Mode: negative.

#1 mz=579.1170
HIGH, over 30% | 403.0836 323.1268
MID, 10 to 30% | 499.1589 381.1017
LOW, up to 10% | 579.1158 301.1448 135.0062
Ion formula probably C29H23O13-. CE 40.

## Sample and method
Source given for the study: Homo sapiens
Project: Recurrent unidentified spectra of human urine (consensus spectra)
